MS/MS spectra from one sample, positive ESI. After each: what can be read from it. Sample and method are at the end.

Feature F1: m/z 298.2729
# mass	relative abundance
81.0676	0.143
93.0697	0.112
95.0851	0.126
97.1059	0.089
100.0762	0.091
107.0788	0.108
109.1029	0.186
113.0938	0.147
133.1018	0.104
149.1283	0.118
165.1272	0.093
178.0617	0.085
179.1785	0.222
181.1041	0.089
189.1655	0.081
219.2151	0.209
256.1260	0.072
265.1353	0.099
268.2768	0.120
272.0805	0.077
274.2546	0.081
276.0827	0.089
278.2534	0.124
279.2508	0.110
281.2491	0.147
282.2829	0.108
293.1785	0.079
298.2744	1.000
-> Tentative composition C18H36NO2+. May be an in-source fragment. Elutes at 4.6 min.

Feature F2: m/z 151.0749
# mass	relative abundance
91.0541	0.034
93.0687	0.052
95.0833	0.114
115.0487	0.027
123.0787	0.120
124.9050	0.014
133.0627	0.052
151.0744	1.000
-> C9H11O2+; most likely C9H10O2 as [M+H]+. No structure assigned. Elutes at 5.4 min.

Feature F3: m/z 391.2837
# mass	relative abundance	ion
137.0593	1.000	C8H9O2+
138.0635	0.065
149.0971	0.031
163.0745	0.087	C10H11O2+
177.0900	0.499	C11H13O2+
178.0927	0.046
191.1058	0.191	C12H15O2+
192.1141	0.021
205.1193	0.040
344.2728	0.021
355.2649	0.028
373.2715	0.211	C24H37O3+ loss of H2O
374.2773	0.077
391.2789	0.036	C24H39O4+ (precursor)
-> C24H39O4+; most likely C24H38O4 as [M+H]+. No structure assigned. Elutes at 5.1 min.
Candidates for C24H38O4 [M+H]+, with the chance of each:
  Cc1cc(O)cc2c1OC(C)(CCCC(C)CCCC(C)CCC(=O)O)CC2 (in silico): 10%
  other: 90%

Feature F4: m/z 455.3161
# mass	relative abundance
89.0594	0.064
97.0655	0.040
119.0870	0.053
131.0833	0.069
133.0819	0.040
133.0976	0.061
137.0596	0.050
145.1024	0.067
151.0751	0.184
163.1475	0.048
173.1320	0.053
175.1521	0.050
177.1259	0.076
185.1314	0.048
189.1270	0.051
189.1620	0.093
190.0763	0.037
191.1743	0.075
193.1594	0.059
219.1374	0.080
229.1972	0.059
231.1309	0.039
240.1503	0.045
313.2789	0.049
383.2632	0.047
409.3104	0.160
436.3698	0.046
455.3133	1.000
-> Tentative composition C29H43O4+. Elutes at 5.4 min.

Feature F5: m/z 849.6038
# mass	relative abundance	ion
89.0596	0.096
105.0698	0.091	C8H9+
119.0862	0.094
133.0973	0.152
147.1163	0.152	C11H15+
149.1325	0.141	C11H17+
159.1168	0.145	C12H15+
163.1482	0.308	C12H19+
171.1174	0.132
173.1323	0.305	C13H17+
175.1485	0.203
177.1620	0.206
185.1323	0.159	C14H17+
187.1491	0.203
189.1639	0.266	C14H21+
205.1588	0.093	C14H21O+
219.1378	0.115	C14H19O2+
321.2575	0.090	C24H33+
361.2901	0.087
367.2607	0.130	C25H35O2+
379.2996	0.542	C27H39O+
380.2993	0.185
381.3155	0.518	C27H41O+
407.2953	0.254
423.2888	0.119	C28H39O3+
425.3048	1.000	C28H41O3+
426.3098	0.269
807.9976	0.103
-> Tentative composition C56H81O6+. Elutes at 5.2 min.

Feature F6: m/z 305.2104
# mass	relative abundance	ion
81.0693	0.024
91.0544	0.072	C7H7+
93.0671	0.039
95.0869	0.049
121.1019	0.036
123.1168	0.039
149.0956	1.000	C10H13O+
150.0984	0.117
151.1100	0.037
212.2356	0.040
-> The ion is C19H29O3+. This scan alone may not settle the call. Elutes at 4.8 min.

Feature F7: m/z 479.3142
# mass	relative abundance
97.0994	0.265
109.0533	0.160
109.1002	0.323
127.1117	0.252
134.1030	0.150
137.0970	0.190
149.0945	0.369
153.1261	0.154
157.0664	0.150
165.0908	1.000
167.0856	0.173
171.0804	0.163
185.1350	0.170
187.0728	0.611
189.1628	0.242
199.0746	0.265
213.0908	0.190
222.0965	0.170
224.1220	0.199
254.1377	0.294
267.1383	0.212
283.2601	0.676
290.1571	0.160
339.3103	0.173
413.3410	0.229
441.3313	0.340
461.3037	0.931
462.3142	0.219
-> Mass differences fit H2O to 461.3037. Low-mass fragments fit 167.0856 C13H11+, 165.0908 C10H13O2+, 127.1117 C8H15O+, 109.1002 C8H13+. No confident formula. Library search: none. Elutes at 5.8 min.

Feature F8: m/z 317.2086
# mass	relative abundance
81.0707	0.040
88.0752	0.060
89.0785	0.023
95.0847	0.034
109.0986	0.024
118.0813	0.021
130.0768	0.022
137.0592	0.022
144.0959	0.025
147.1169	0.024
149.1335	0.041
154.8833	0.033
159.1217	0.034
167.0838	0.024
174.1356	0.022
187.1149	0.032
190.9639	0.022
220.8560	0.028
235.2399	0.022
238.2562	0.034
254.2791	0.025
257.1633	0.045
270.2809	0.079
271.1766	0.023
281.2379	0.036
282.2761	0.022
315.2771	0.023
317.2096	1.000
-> Low-mass fragments fit 147.1169 C11H15+, 95.0847 C7H11+, 88.0752 C4H10NO+. No confident formula. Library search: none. Elutes at 4.4 min.

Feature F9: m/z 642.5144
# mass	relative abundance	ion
83.0844	0.047	C6H11+
85.1004	0.115	C6H13+
87.0443	0.066	C4H7O2+
89.0600	0.630	C4H9O2+
90.0632	0.050
97.0996	0.047
113.1328	0.044	C8H17+
117.0889	0.059
127.1468	0.044	C9H19+
133.0862	0.641	C6H13O3+
161.1146	0.051
165.0877	0.060
177.1111	0.294	C8H17O4+
178.1117	0.045
216.0620	0.171	C9H12O6+•
221.1344	0.123
255.2713	0.068
283.1759	0.044
299.2931	0.214	C19H39O2+
300.3023	0.049
327.2018	0.067
341.3196	0.049	C25H41+
343.3195	0.100	C21H43O3+
415.2476	0.191
625.4899	0.954
626.4818	0.249	C32H68NO10+ loss of CH4
639.4086	0.058
642.5148	1.000	C33H72NO10+ (precursor)
-> The ion is C33H72NO10+. Class: Organooxygen compounds. Elutes at 5.5 min.

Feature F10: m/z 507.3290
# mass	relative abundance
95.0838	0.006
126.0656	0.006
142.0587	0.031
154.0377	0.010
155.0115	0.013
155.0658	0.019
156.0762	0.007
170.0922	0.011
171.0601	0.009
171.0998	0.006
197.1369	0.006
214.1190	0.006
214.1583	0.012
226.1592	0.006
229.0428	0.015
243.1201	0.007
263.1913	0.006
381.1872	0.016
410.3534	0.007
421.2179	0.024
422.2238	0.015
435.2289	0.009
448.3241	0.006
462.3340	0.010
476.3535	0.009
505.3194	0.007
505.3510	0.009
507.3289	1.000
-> Tentative composition C29H47O7+. Elutes at 4.5 min.

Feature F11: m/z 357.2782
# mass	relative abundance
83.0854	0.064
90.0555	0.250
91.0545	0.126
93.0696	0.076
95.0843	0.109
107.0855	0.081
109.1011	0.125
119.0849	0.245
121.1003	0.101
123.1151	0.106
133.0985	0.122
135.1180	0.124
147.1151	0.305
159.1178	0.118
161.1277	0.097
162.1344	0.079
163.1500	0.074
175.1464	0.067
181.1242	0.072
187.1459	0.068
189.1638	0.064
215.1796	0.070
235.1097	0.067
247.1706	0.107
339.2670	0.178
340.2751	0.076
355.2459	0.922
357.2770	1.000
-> The ion is C24H37O2+. Elutes at 4.9 min.

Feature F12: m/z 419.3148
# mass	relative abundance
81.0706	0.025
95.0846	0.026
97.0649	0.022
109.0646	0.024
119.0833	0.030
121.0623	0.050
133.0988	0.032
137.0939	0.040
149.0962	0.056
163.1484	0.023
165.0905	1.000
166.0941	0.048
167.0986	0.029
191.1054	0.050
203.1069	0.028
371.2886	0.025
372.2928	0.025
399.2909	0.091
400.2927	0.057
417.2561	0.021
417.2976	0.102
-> Formula candidates: C26H43O4+ 0.73. Assuming C26H43O4+: main product ions: 191.1054 C12H15O2+, 165.0905 C10H13O2+, 149.0962 C10H13O+. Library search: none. Elutes at 5.8 min.

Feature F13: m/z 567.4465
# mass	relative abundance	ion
85.1011	0.219	C6H13+
89.0585	1.000	C4H9O2+
90.0623	0.083
99.0828	0.060
107.0671	0.096
111.1200	0.071
113.1322	0.180	C8H17+
117.0911	0.243	C6H13O2+
125.0803	0.065
127.1465	0.133
128.1031	0.083
133.0858	0.796	C6H13O3+
134.0872	0.081
135.1204	0.073
141.1620	0.060
173.0957	0.061	C12H13O+
177.1133	0.573
178.1194	0.062
197.2306	0.187
221.1369	0.106	C10H21O5+
241.2384	0.056
285.2786	0.090	C18H37O2+
286.2847	0.061
327.2023	0.213
330.3085	0.056
371.2236	0.266
564.3805	0.102
567.4537	0.118
-> Tentative composition C30H63O9+. Another ion of the same compound would help confirm this. Elutes at 5.2 min.

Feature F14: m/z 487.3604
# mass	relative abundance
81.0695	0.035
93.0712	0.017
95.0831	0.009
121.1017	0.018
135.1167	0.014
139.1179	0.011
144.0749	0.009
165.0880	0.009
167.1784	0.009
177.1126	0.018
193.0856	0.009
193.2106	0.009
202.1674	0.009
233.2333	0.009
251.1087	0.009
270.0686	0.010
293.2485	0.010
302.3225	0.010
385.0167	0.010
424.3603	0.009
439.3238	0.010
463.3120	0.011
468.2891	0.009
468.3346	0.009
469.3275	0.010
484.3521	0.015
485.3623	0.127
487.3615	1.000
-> The ion is C25H52NaO7+. Another ion of the same compound would help confirm this. Elutes at 5.0 min.

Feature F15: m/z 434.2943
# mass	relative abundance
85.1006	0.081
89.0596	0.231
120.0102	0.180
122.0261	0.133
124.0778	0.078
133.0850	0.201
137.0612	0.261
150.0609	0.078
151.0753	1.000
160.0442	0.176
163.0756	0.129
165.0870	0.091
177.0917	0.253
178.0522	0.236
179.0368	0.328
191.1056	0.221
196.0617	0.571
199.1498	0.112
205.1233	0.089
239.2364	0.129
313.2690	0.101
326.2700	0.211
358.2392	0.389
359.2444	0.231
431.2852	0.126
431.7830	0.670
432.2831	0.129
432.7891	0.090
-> Low-mass fragments fit 151.0753 C9H11O2+, 89.0596 C4H9O2+, 85.1006 C6H13+. Commonly read as 89.0596 (polyethylene glycol unit), though other structures fit. No confident formula. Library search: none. Elutes at 4.6 min.

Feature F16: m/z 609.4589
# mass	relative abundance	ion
81.0701	0.025
89.0592	0.061	C4H9O2+
93.0695	0.029
95.0856	0.024
111.1140	0.021
119.0877	0.025
133.0830	0.045
157.0125	0.020
161.1329	0.039
163.1118	0.027
163.1454	0.021
175.1444	0.023
177.1118	0.058	C8H17O4+
211.0381	0.028
228.1162	0.020
250.7753	0.021
283.1875	0.031
283.2632	1.000	C18H35O2+
284.2285	0.028
284.2702	0.115
287.2747	0.030
369.2734	0.025
429.2893	0.021
500.3630	0.025
549.3184	0.022
571.3881	0.021
595.4868	0.020
607.3847	0.097
-> Tentatively CCCCCCCCCCCCCCCC(=O)OCCOCCOCCOCCOCCOCCOCCOCCO or a related isomer (C32H64O10, [M+H]+). Elutes at 5.6 min.
Candidates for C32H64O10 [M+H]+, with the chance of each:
  CCCCCCCCCCCCCCCC(=O)OCCOCCOCCOCCOCCOCCOCCOCCO: 69%
  other: 31%

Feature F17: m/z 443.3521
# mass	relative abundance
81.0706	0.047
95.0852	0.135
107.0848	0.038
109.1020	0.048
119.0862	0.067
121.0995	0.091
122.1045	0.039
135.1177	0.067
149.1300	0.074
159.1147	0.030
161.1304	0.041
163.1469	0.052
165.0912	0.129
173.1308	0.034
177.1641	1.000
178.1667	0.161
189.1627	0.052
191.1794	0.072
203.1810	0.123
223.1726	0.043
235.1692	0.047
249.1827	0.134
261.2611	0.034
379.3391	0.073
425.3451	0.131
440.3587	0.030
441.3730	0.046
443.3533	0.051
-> Low-mass fragments fit 163.1469 C12H19+, 95.0852 C7H11+. No confident formula. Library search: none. Elutes at 5.4 min.

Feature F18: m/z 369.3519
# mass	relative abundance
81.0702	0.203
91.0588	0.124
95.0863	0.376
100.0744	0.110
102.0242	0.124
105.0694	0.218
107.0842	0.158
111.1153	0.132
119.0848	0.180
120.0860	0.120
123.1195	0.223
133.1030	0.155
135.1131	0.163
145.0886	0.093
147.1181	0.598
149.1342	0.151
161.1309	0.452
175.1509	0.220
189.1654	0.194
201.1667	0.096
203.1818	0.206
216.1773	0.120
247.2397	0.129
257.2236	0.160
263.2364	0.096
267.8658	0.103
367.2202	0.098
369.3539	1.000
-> Low-mass fragments fit 119.0848 C9H11+, 105.0694 C8H9+, 81.0702 C6H9+. No confident formula. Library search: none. Elutes at 5.2 min.

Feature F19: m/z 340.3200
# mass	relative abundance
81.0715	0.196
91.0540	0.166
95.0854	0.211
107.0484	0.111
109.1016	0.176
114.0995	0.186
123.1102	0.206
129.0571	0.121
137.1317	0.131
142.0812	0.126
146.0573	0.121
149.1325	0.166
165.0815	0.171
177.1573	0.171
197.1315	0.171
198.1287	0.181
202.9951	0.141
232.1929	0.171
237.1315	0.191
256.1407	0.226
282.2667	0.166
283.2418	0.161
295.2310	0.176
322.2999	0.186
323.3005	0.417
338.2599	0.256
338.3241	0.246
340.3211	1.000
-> Low-mass fragments fit 137.1317 C10H17+, 95.0854 C7H11+, 91.0540 C7H7+. Commonly read as 91.0540 (benzyl or tropylium), though other structures fit. No confident formula. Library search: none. Elutes at 5.6 min.

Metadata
Organism or sample type: Homo sapiens
Acquired on: maXis
This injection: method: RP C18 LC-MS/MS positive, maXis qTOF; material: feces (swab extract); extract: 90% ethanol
Project: AMG 500 antibiotics 09222016
